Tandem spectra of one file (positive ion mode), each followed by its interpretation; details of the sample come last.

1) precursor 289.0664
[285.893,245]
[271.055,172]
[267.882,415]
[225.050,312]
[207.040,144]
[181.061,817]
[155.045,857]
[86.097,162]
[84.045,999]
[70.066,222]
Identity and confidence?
By mass alone: 155.045 C6H7N2O3+, 86.097 C5H12N+, 84.045 C4H6NO+, 70.066 C4H8N+. Commonly read as 86.097 (leucine or isoleucine immonium), 84.045 (glutamate or glutamine fragment), 70.066 (proline immonium), though other structures fit. Elutes at 5.3 min.

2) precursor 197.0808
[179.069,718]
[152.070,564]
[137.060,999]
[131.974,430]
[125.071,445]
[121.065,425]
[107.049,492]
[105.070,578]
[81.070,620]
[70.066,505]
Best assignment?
By mass alone: 121.065 C8H9O+, 107.049 C7H7O+, 105.070 C8H9+, 81.070 C6H9+. Elutes at 5.3 min.

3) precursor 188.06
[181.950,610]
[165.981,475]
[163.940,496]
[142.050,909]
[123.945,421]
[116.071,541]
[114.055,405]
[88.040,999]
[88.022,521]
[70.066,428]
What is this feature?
By mass alone: 116.071 C5H10NO2+, 114.055 C5H8NO2+, 70.066 C4H8N+. Commonly read as 70.066 (proline immonium), though other structures fit. Elutes at 5.3 min.

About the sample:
Organism or sample type: Nostoc punctiforme
Mass spectrometer: Q Exactive
Preparation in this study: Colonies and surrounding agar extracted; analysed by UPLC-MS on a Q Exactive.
Strain: ATCC 29133 (PCC 73102)
Medium: BG110 agar (no nitrogen)
Genotype: wild type
Extract: colony and surrounding agar
Study: Nostoc punctiforme ATCC 29133
